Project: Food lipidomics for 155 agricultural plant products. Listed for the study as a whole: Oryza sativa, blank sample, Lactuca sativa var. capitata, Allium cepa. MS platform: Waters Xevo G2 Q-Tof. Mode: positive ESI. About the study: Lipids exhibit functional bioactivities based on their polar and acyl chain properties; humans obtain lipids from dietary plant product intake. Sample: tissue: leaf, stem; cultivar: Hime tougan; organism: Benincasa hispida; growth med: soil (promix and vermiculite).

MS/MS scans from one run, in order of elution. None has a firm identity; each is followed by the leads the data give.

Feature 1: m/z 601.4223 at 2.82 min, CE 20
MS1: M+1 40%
- 105.068  11.19
- 107.084  12.16
- 119.088  12.37
- 121.102  12.89 [C9H13+]
- 133.096  13.60
- 133.104  10.76
- 145.101  20.74 [C11H13+]
- 156.094  10.28 [C12H12+•]
- 157.105  11.71
- 159.119  18.09
- 165.089  44.60
- 171.117  10.83 [C13H15+]
- 183.117  11.26 [C14H15+]
- 203.143  24.01 [C14H19O+]
- 207.118  10.99 [C16H15+]
- 221.152  100.00 [C14H21O2+]
- 222.153  14.03
- 329.214  12.18
-> Composition C40H57O4+; not identified further. Class: Prenol lipids. This scan alone may not settle the call.

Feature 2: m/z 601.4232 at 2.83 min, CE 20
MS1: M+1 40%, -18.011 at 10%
- 119.088  25.05
- 133.100  19.38 [C10H13+]
- 135.116  9.01 [C10H15+]
- 143.085  8.87 [C11H11+]
- 145.101  19.78 [C11H13+]
- 147.077  12.02
- 157.104  12.79
- 159.118  25.05 [C12H15+]
- 165.083  28.25
- 165.094  30.20
- 173.130  8.32
- 185.131  8.64
- 196.116  8.96
- 203.142  22.78 [C14H19O+]
- 221.154  100.00 [C14H21O2+]
- 222.160  13.28
- 521.363  9.97 [C34H49O4+ (C6H8 lost)]
- 601.430  26.46 [precursor]
-> Ion formula probably C40H57O4+. This scan alone may not settle the call.

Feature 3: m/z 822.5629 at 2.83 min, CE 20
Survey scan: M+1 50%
- 184.073  100.00 [C5H15NO4P+]
- 185.075  4.87
-> C46H81NO9P+; most likely C46H80NO9P as [M+H]+. No structure assigned. Class: Glycerophospholipids.

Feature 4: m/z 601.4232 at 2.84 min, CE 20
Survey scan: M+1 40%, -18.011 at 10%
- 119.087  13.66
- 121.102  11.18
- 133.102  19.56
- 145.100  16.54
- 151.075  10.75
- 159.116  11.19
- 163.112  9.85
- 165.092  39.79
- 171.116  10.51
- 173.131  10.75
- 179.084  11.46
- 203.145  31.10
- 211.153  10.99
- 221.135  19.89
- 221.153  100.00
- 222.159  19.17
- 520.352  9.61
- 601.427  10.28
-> Ion formula probably C40H57O4+.

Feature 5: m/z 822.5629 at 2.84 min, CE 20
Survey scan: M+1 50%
- 184.073  100.00 [C5H15NO4P+]
- 185.075  8.01
- 822.566  42.04 [precursor]
-> Likely the lipid PC 38:6;O (C46H80NO9P, [M+H]+).

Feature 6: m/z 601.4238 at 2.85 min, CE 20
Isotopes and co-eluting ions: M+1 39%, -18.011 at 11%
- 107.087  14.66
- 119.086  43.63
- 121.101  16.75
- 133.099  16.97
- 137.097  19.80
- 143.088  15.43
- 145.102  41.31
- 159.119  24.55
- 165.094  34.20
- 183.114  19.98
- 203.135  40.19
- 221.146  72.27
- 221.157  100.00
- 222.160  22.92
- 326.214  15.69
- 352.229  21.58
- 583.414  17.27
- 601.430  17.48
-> Composition C40H57O4+; not identified further. This scan alone may not settle the call. Some main peaks are unassigned, so the spectrum may be mixed.

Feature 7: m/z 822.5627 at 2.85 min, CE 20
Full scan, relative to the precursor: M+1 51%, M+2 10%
- 184.073  100.00 [C5H15NO4P+]
- 185.075  5.52
- 822.566  24.52 [precursor]
-> Likely the lipid PC 38:6;O (C46H80NO9P, [M+H]+).

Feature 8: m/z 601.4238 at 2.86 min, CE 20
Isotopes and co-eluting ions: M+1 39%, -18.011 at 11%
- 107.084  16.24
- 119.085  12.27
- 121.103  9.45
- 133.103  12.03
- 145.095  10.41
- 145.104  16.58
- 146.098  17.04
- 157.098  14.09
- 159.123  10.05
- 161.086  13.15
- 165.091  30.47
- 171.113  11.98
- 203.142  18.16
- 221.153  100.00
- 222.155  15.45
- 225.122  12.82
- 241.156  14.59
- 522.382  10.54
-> Ion formula probably C40H57O4+.

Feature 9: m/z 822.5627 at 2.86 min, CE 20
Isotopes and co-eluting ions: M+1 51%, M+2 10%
- 125.002  4.43
- 184.072  100.00 [C5H15NO4P+]
- 185.074  5.12
- 822.567  37.79 [precursor]
-> Likely the lipid PC 38:6;O (C46H80NO9P, [M+H]+).

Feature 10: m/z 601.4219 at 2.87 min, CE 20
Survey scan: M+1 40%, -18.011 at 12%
- 119.085  17.46 [C9H11+]
- 133.100  15.73 [C10H13+]
- 145.104  16.13
- 147.082  10.20 [C10H11O+]
- 157.100  20.59 [C12H13+]
- 159.121  10.54
- 163.114  10.15
- 165.091  41.60 [C10H13O2+]
- 173.133  13.79 [C13H17+]
- 175.110  10.91
- 189.125  9.81
- 203.142  25.56 [C14H19O+]
- 221.152  100.00 [C14H21O2+]
- 222.157  23.67
- 243.161  14.62
- 287.202  9.56 [C19H27O2+]
- 520.352  16.02 [C34H48O4+•]
- 521.351  13.54
-> Ion formula probably C40H57O4+.

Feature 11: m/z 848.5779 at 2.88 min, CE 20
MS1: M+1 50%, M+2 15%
- 184.074  100.00 [C5H15NO4P+]
- 185.076  4.17
- 848.572  30.83 [precursor]
-> Likely the lipid PC 40:7;O (C48H82NO9P, [M+H]+).

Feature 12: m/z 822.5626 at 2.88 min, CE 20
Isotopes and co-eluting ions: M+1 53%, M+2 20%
- 184.072  100.00 [C9H12O4+•]
- 185.079  5.32
- 822.569  18.49 [precursor]
-> Ion formula probably C46H81NO9P+. Class: Glycerophospholipids.

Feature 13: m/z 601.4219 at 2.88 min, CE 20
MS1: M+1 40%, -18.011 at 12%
- 105.072  11.57
- 119.088  11.02
- 121.103  11.15
- 133.103  8.64
- 145.101  16.33 [C11H13+]
- 151.073  7.61
- 157.101  9.78 [C12H13+]
- 158.103  7.92
- 159.119  8.55
- 163.109  12.21
- 165.092  35.91 [C10H13O2+]
- 203.143  14.84 [C14H19O+]
- 221.155  100.00 [C14H21O2+]
- 222.153  11.15
- 352.246  10.01
- 392.259  10.44
- 520.353  7.58
- 583.413  13.88 [C40H55O3+ (H2O lost)]
-> Composition C40H57O4+; not identified further. Class: Prenol lipids. This scan alone may not settle the call.

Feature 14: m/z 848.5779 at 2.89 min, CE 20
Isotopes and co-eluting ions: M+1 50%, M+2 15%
- 184.074  100.00 [C5H15NO4P+]
- 185.075  6.60
- 848.578  36.13 [precursor]
-> Likely the lipid PC 40:7;O (C48H82NO9P, [M+H]+).

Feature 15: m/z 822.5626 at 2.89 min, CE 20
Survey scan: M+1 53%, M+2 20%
- 184.072  100.00 [C5H15NO4P+]
- 185.075  5.53
- 822.573  25.10 [precursor]
-> Likely the lipid PC 38:6;O (C46H80NO9P, [M+H]+).

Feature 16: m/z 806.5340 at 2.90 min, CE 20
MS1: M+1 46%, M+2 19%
- 175.147  6.90
- 293.212  5.09 [C18H29O3+]
- 303.271  5.26
- 304.261  4.49
- 331.260  44.73
- 387.287  59.77 [C25H39O3+]
- 388.259  8.59 [C20H39NO4P+]
- 388.292  12.44
- 389.299  5.75
- 611.472  5.75
- 665.503  100.00
- 665.528  51.07 [C40H74O5P+]
- 666.488  22.72 [C38H69NO6P+]
- 666.519  41.77
- 667.507  8.78 [C39H72O6P+]
- 667.540  9.23
- 763.467  5.80
- 806.528  38.04 [precursor]
-> C45H77NO9P+; most likely C45H76NO9P as [M+H]+. No structure assigned.

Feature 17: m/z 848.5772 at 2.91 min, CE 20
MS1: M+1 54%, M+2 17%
- 184.073  100.00 [C5H15NO4P+]
- 185.080  5.09 [C9H13O4+]
- 848.576  26.32 [precursor]
-> C48H83NO9P+; most likely C48H82NO9P as [M+H]+. No structure assigned.

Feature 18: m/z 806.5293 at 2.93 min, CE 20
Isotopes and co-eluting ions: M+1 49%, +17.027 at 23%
- 107.084  5.94
- 175.151  14.54
- 182.097  6.65 [C13H12N+]
- 184.078  10.73
- 213.151  6.65
- 262.208  14.82
- 331.261  33.13 [C22H35O2+]
- 332.258  10.08 [C21H34NO2+]
- 335.252  13.95
- 387.284  62.26
- 611.454  8.34
- 665.485  22.24
- 665.515  100.00 [C43H69O5+]
- 666.515  39.26
- 666.539  29.37
- 667.508  9.81 [C39H72O6P+]
- 667.529  12.55 [C43H71O5+]
- 806.531  21.36 [precursor]
-> Ion formula probably C45H77NO9P+.

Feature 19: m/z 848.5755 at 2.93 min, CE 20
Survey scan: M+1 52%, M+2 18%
- 184.073  100.00 [C5H15NO4P+]
- 185.074  7.65
-> Likely the lipid PC 40:7;O (C48H82NO9P, [M+H]+).

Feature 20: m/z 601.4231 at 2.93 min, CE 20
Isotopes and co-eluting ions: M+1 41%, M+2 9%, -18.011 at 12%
- 105.069  9.19
- 109.104  10.99
- 119.088  16.54
- 123.083  8.11
- 131.088  12.84
- 133.100  13.34
- 137.095  19.29
- 145.102  23.28
- 147.080  10.41 [C10H11O+]
- 157.098  15.37
- 159.116  16.74 [C12H15+]
- 165.091  40.92 [C10H13O2+]
- 171.118  11.46
- 203.143  19.26 [C14H19O+]
- 207.115  12.52
- 221.155  100.00 [C14H21O2+]
- 222.158  12.52
- 601.424  11.16 [precursor]
-> Composition C40H57O4+; not identified further. Class: Prenol lipids. This scan alone may not settle the call.

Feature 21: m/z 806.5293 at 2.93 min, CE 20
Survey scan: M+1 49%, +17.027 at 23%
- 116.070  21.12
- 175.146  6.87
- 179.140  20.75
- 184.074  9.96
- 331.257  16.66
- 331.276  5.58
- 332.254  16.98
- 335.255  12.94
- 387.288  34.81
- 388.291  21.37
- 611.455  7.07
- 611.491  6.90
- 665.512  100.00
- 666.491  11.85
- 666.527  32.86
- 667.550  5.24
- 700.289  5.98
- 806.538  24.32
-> Ion formula probably C45H77NO9P+.

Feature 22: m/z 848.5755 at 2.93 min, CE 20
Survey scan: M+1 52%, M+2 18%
- 184.035  4.13
- 184.074  100.00 [C5H15NO4P+]
- 185.081  5.56 [C9H13O4+]
- 848.574  18.53 [precursor]
-> Likely the lipid PC 40:7;O (C48H82NO9P, [M+H]+). This scan alone may not settle the call.

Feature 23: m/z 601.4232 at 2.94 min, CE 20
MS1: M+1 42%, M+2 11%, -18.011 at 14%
- 107.086  10.67 [C8H11+]
- 109.102  14.78 [C8H13+]
- 123.115  19.51
- 133.099  12.22
- 135.116  12.59 [C10H15+]
- 145.101  24.68 [C11H13+]
- 157.103  19.86
- 159.119  18.80
- 165.093  51.37
- 169.103  12.30
- 171.111  11.35
- 197.132  15.12 [C15H17+]
- 203.142  16.09 [C14H19O+]
- 209.130  16.03
- 213.231  13.54
- 221.133  26.12 [C17H17+]
- 221.153  100.00 [C14H21O2+]
- 491.375  34.81
-> Composition C40H57O4+; not identified further. Class: Prenol lipids. This scan alone may not settle the call.

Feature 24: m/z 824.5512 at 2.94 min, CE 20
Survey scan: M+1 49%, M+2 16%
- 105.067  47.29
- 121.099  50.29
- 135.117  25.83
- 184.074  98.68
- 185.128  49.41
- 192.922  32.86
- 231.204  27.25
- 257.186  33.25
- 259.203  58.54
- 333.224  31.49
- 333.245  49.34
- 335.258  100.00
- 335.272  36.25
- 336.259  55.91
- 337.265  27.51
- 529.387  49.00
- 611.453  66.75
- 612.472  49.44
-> By mass alone: 135.117 C10H15+. No confident formula. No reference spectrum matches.

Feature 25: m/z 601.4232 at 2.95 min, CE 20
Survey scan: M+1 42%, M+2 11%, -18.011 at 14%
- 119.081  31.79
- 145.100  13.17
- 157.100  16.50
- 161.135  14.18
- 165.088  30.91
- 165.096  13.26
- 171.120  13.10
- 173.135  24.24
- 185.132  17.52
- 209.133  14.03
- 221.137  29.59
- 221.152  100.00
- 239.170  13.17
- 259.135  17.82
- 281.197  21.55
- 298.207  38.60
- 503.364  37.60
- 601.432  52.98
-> By mass alone: 119.081 C4H11N2O2+. No confident formula. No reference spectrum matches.
